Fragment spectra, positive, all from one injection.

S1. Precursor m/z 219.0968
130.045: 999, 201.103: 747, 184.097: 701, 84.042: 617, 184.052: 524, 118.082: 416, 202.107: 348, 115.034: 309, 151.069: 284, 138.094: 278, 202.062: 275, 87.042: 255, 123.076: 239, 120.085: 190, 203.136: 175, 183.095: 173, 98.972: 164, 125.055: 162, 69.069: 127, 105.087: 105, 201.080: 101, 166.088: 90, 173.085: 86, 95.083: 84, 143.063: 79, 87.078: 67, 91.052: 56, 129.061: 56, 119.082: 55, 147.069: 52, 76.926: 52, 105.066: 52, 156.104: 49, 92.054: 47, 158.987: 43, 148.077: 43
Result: Fragments with one fitting formula: 105.066 C3H9N2O2+, 69.069 C5H9+. No formula scored well. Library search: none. Observed at 0.3 min.

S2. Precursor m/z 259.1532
259.153: 999 <precursor>, 155.070: 395 <C8H11O3+ loss of C5H12O2>, 241.143: 278 <C13H21O4+ loss of H2O>, 137.059: 270 <C8H9O2+ loss of C5H14O3>, 109.067: 125, 173.082: 118, 127.076: 112 <C7H11O2+ loss of C6H12O3>, 81.071: 76 <C6H9+ loss of C7H14O5>, 111.045: 69, 137.095: 49 <C9H13O+ loss of C4H10O4>, 242.145: 44, 241.180: 42, 224.133: 42, 85.067: 40, 224.171: 40, 183.096: 34, 178.130: 34, 115.039: 32 <C5H7O3+ loss of C8H16O2>, 69.073: 31, 223.166: 29, 94.930: 29, 87.044: 27 <C4H7O2+ loss of C9H16O3>, 155.108: 26, 119.085: 24 <C9H11+ loss of C4H12O5>, 201.104: 24, 67.057: 23, 83.054: 22, 112.894: 22, 173.071: 21, 224.094: 21, 182.120: 19, 138.088: 18, 136.939: 16, 160.898: 14, 126.098: 13, 79.057: 12
Result: Ion formula probably C13H23O5+. The call may need more than this one scan. Confidence 0.53. Observed at 0.4 min.

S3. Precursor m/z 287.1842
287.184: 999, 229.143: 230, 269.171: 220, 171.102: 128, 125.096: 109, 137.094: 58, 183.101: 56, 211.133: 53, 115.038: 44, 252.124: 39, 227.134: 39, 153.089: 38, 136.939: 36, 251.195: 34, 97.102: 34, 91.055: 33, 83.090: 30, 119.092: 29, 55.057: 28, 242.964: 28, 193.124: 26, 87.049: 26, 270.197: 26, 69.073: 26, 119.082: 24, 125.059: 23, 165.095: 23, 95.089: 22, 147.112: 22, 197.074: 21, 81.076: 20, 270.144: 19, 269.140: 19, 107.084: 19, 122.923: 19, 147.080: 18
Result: Ion formula probably C15H27O5+. Observed at 0.5 min.

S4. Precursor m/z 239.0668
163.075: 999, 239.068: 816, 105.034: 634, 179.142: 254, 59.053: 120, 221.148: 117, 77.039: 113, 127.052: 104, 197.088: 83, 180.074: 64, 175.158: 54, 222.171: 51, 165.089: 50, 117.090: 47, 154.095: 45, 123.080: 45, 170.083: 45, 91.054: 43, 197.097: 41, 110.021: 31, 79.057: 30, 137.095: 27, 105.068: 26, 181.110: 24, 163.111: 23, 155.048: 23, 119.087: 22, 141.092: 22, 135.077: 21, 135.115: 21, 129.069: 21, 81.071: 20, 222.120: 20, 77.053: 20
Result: Fragments with one fitting formula: 77.039 C6H5+. Tentative formulas, best first: C10H11N2O5+, score 0.11. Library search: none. Observed at 0.5 min.

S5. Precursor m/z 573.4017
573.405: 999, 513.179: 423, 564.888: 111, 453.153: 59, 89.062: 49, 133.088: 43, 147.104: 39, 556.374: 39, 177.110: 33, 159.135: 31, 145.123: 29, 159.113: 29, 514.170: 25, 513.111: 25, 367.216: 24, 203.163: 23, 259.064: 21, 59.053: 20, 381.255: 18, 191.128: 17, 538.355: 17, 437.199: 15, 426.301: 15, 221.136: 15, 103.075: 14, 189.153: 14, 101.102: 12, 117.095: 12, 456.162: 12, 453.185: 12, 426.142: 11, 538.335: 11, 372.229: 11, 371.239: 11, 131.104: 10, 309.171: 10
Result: Fragments with one fitting formula: 159.113 C7H15N2O2+, 145.123 C8H17O2+. No formula scored well. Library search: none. Observed at 0.6 min.

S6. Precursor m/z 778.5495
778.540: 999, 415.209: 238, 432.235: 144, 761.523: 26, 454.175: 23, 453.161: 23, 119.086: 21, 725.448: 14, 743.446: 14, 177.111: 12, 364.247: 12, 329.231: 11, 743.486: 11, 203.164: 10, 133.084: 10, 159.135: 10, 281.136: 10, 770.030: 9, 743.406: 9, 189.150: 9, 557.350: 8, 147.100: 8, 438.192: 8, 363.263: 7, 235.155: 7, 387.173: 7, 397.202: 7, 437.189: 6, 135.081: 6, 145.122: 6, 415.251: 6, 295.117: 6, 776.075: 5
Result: Precursor loses NH3 to 761.523. Fragments with one fitting formula: 119.086 C9H11+. No formula scored well. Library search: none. Observed at 0.6 min.

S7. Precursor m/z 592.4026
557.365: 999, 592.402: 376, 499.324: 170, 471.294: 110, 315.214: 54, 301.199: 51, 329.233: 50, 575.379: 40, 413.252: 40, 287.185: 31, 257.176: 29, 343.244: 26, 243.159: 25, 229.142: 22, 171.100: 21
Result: Precursor loses H2O + NH3 to 557.365. No formula scored well. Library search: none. Observed at 0.7 min.

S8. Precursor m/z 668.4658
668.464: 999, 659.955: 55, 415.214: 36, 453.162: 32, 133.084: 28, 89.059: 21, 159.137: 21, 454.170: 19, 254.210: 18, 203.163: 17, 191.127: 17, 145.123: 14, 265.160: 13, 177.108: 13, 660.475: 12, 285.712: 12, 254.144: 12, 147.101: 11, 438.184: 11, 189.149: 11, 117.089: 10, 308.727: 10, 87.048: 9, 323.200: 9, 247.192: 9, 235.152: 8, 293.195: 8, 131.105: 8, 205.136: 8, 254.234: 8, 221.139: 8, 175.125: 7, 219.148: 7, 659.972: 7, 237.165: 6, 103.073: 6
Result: Fragments with one fitting formula: 145.123 C8H17O2+, 89.059 C4H9O2+. No formula scored well. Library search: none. Observed at 0.7 min.

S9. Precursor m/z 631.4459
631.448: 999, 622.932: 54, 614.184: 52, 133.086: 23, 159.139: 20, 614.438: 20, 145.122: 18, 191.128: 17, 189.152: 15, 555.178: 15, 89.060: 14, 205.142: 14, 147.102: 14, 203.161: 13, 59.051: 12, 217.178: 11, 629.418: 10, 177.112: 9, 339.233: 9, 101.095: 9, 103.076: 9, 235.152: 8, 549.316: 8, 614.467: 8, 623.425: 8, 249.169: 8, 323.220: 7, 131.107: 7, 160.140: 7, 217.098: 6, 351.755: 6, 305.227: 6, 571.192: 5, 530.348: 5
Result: Fragments with one fitting formula: 147.102 C7H15O3+, 133.086 C6H13O3+, 131.107 C7H15O2+, 89.060 C4H9O2+. No formula scored well. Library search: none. Observed at 0.8 min.

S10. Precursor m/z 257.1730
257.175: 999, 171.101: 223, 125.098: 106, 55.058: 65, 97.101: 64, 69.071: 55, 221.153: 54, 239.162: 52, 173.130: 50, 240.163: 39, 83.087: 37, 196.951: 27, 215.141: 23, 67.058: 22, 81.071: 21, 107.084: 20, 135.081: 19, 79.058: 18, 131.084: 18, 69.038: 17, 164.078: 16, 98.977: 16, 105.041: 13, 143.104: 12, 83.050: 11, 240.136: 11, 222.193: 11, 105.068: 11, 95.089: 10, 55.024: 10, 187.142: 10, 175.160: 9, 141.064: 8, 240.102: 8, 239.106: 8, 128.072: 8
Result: The ion is C14H25O4+. Observed at 0.8 min.

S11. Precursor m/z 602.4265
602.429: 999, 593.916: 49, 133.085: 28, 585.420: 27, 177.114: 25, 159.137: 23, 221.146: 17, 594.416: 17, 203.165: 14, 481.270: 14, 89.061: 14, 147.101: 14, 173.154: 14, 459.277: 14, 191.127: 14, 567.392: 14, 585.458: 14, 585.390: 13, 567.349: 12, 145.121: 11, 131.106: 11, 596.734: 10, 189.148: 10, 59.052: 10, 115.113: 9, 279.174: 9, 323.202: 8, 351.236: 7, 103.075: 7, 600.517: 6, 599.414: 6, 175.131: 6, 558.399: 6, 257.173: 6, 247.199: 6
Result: Precursor loses H2O + NH3 to 567.392. Fragments with one fitting formula: 173.154 C10H21O2+, 131.106 C7H15O2+. No formula scored well. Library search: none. Observed at 0.8 min.

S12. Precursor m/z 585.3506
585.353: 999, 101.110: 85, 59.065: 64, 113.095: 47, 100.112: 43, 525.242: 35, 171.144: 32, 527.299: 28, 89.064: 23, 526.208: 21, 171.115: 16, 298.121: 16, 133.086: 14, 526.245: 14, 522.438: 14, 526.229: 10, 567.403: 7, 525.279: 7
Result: Fragments with one fitting formula: 133.086 C6H13O3+, 100.112 C6H14N+. No formula scored well. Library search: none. Observed at 1.4 min.

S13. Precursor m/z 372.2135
159.116: 999 <C12H15+>, 133.065: 532 <C9H9O+>, 372.217: 445 <precursor>, 355.190: 340 <C22H27O4+ loss of NH3>, 355.113: 250, 219.175: 153 <C15H23O+ loss of C7H7NO3>, 144.093: 119 <C11H12+•>, 319.302: 98, 119.087: 92, 309.190: 87, 355.285: 86, 221.187: 85, 337.265: 84, 323.255: 82, 309.176: 78, 337.308: 76, 129.070: 70 <C10H9+>, 220.178: 61, 151.068: 56, 205.118: 49, 100.107: 41, 247.056: 29, 123.114: 28, 88.115: 28, 131.086: 26, 355.322: 26, 105.072: 26, 149.100: 22, 95.090: 22, 233.159: 21
Result: Ion formula probably C22H30NO4+. Confidence 0.75. Observed at 1.6 min.

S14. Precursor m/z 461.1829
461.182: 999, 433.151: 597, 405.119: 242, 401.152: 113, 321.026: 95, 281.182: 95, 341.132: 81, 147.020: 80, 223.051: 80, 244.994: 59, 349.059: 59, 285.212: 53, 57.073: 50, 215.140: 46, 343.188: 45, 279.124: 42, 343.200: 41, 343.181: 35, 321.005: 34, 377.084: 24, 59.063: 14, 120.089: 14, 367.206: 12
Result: Precursor loses C2H4 to 433.151, C4H8 to 405.119. No formula scored well. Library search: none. Observed at 1.6 min.

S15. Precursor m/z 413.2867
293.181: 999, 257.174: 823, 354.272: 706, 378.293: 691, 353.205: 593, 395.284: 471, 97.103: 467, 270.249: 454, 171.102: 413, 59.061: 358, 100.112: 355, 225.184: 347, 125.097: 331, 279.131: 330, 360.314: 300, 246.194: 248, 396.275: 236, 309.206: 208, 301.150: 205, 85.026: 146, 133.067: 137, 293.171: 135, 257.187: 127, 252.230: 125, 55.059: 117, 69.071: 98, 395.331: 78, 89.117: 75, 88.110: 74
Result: Fragments with one fitting formula: 125.097 C8H13O+, 100.112 C6H14N+, 69.071 C5H9+, 59.061 C2H7N2+. No formula scored well. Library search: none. Observed at 1.7 min.

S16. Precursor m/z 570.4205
371.227: 999 <C16H35O9+ loss of C12H25NO>, 511.155: 296, 133.085: 245 <C6H13O3+>, 553.427: 223, 177.111: 150 <C8H17O4+>, 89.061: 141, 184.073: 90, 511.276: 85, 385.205: 77 <C16H33O10+ loss of C12H27N>, 327.201: 70 <C14H31O8+>, 510.276: 49, 283.171: 47, 552.339: 45, 535.392: 34, 221.138: 32, 146.983: 31, 568.625: 31, 553.470: 28, 497.336: 27, 365.307: 25, 535.427: 24, 239.147: 24, 265.164: 24, 104.112: 23, 552.422: 23, 544.340: 23, 535.357: 23, 512.356: 22, 552.311: 21, 428.977: 21, 535.441: 21, 496.128: 20
Result: Ion formula probably C28H60NO10+. Confidence 0.54. Observed at 1.8 min.
Structure candidates for C28H56O10 [M+NH4]+, most likely first: CCCCCCCCCCCC(=O)OCCOCCOCCOCCOCCOCCOCCOCCO (0.20); not listed (0.80)

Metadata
Source: Homo sapiens
Sample metadata: method: positive mode; clinical group: control (non-SIDS death); material: postmortem serum
Data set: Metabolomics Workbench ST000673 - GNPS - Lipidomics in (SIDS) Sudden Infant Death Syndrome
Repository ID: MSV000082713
